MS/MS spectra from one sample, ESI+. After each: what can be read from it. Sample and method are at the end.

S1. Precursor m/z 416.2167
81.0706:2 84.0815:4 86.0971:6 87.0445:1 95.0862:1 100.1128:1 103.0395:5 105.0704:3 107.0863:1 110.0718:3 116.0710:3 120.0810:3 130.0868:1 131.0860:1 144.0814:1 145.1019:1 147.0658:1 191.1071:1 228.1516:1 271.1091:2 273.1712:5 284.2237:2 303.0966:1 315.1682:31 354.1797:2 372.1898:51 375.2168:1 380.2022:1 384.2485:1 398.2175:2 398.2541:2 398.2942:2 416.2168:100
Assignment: C20H31N3NaO5+; most likely C20H31N3O5 as [M+Na]+. No structure assigned. Estimated probability 0.76. RT 284 s.

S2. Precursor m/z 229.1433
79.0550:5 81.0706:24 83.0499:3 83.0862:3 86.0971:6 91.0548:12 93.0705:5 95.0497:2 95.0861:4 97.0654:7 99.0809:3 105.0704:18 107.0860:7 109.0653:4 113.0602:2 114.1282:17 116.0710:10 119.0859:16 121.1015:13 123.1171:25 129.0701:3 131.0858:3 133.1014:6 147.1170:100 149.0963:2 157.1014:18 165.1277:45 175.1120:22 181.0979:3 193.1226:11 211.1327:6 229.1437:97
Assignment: Probably FA 12:2;O2, C12H20O4, as [M+H]+. Estimated probability 0.76. RT 286 s.

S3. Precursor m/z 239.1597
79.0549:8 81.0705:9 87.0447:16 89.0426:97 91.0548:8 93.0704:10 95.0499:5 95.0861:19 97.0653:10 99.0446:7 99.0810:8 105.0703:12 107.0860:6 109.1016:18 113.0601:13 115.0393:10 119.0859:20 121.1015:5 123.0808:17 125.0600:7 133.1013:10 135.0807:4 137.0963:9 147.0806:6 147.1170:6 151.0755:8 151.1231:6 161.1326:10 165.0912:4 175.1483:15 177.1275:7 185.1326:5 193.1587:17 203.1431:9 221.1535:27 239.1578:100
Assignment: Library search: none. Formula: undetermined. Low-mass fragments fit 133.1013 C10H13+, 119.0859 C9H11+, 109.1016 C8H13+, 105.0703 C8H9+, 95.0861 C7H11+. RT 284 s.

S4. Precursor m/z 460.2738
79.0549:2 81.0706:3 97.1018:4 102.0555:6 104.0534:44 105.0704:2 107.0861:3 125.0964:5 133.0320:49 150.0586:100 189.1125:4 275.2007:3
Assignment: Tentative composition C23H42NO6S+. A better scan would help confirm this. Estimated probability 0.74. RT 292 s.

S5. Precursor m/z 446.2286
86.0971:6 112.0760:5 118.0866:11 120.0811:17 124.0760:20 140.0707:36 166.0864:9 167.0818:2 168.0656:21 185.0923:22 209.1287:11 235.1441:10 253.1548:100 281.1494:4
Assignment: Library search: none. Tentative formulas, best first: C23H32N3O6+, score 0.78. Top candidate: [M+H]+ of C23H31N3O6. Low-mass fragments fit 140.0707 C7H10NO2+, 124.0760 C7H10NO+, 120.0811 C8H10N+, 118.0866 C5H12NO2+, 86.0971 C5H12N+. RT 284 s.

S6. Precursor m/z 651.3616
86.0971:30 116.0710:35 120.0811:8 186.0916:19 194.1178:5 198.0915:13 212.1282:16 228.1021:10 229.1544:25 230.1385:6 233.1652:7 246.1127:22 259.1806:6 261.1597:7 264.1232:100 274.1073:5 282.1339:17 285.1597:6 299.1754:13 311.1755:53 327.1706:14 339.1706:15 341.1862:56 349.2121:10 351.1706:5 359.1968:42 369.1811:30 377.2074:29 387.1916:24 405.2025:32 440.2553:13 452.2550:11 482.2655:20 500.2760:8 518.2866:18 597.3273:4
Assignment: C32H51N4O10+; most likely C32H50N4O10 as [M+H]+. No structure assigned. Estimated probability 0.88. RT 290 s.

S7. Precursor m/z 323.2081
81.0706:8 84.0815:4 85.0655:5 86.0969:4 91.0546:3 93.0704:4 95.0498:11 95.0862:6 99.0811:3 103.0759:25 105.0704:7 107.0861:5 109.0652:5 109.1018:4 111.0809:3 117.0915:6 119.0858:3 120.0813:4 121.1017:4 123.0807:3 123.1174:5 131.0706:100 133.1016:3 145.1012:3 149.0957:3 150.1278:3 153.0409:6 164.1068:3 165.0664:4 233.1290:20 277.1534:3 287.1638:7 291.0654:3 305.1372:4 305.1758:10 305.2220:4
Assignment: Tentative composition C16H27N4O3+. The call may need more than this one scan. Estimated probability 0.69. RT 292 s.

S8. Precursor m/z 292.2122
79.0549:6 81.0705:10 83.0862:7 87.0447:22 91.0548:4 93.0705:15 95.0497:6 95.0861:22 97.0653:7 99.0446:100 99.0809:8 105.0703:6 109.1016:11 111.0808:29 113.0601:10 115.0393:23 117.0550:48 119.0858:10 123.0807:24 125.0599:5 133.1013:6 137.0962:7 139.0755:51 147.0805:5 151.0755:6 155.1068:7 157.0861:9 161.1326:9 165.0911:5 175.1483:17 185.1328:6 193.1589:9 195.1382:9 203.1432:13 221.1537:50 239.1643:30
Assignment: A weak lead: FA 14:1;O3, C14H26O5, [M+NH4]+. Estimated probability 0.70. RT 285 s.

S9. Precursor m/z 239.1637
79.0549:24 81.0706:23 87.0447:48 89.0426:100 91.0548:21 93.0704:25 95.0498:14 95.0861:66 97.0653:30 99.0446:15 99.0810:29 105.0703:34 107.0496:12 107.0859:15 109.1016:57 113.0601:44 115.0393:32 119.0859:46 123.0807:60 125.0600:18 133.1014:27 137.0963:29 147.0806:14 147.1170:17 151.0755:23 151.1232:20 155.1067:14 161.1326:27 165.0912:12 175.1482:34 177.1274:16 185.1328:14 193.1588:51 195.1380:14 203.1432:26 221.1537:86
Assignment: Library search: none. Formula: undetermined. Losses from the precursor: H2O to 221.1537, 2 H2O to 203.1432, CH2O2 to 193.1588, CH2O2 + H2O to 175.1482. Low-mass fragments fit 123.0807 C8H11O+, 119.0859 C9H11+, 109.1016 C8H13+, 95.0861 C7H11+, 87.0447 C4H7O2+. RT 285 s.

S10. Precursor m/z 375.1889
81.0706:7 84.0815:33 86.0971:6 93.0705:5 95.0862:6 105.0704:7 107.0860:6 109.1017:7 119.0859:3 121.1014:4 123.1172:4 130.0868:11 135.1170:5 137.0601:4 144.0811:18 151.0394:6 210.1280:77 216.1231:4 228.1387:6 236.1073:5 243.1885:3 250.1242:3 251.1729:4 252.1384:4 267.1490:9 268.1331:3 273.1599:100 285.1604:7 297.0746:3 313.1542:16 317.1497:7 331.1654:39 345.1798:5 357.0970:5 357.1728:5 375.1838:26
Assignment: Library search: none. Formula: undetermined. Low-mass fragments fit 144.0811 C10H10N+, 130.0868 C6H12NO2+, 109.1017 C8H13+, 105.0704 C8H9+, 84.0815 C5H10N+. RT 289 s.

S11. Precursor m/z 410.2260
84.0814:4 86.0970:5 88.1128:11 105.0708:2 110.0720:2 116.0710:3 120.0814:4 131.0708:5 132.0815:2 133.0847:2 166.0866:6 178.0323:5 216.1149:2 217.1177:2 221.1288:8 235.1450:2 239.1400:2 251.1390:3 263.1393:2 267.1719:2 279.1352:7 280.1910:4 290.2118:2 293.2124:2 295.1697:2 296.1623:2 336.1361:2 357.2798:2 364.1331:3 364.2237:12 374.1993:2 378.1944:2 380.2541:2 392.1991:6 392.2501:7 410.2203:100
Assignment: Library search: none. Formula: undetermined. Low-mass fragments fit 131.0708 C6H11O3+, 120.0814 C8H10N+, 88.1128 C5H14N+, 86.0970 C5H12N+, 84.0814 C5H10N+. RT 287 s.

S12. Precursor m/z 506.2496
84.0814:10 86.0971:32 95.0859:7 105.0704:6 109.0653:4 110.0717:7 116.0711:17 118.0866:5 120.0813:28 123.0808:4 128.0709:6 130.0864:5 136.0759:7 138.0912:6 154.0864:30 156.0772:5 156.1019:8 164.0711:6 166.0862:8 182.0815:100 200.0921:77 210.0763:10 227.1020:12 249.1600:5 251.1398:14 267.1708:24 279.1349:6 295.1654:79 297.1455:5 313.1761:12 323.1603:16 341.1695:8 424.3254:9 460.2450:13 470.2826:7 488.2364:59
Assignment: C25H36N3O8+; most likely C25H35N3O8 as [M+H]+. No structure assigned. Estimated probability 0.75. RT 289 s.

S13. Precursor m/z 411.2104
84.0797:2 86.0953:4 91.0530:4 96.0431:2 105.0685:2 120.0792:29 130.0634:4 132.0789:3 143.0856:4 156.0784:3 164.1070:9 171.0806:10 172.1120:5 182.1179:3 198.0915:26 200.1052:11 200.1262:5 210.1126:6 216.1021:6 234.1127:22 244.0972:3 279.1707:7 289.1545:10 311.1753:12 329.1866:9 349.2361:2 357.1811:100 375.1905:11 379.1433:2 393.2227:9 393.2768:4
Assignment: C20H31N2O7+; most likely C20H30N2O7 as [M+H]+. No structure assigned. A better scan would help confirm this. Estimated probability 0.74. RT 283 s.

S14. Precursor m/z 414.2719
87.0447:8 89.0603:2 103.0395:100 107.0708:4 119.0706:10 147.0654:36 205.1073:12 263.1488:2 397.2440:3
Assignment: Tentative composition C18H40NO9+. Estimated probability 0.61. RT 288 s.

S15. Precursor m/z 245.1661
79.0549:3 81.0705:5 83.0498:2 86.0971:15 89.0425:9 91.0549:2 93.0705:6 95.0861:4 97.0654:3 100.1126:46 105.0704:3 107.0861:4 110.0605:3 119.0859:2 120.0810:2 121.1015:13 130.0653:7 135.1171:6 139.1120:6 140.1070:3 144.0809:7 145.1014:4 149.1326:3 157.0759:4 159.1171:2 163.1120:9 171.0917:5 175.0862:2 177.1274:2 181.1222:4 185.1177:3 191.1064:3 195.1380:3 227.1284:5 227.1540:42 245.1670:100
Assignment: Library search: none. Tentative formulas, best first: C15H21N2O+, score 0.73. Low-mass fragments fit 163.1120 C11H15O+, 144.0809 C10H10N+, 121.1015 C9H13+, 100.1126 C6H14N+, 86.0971 C5H12N+. RT 290 s.

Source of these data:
Organism: Mus musculus
Instrument: Q Exactive
Study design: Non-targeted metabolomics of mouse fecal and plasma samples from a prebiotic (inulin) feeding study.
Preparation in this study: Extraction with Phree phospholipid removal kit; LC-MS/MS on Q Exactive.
Treatment: inulin prebiotic
Extract: Phree phospholipid removal kit
Material: feces
Project: Plasma and Fecal Samples
Accession: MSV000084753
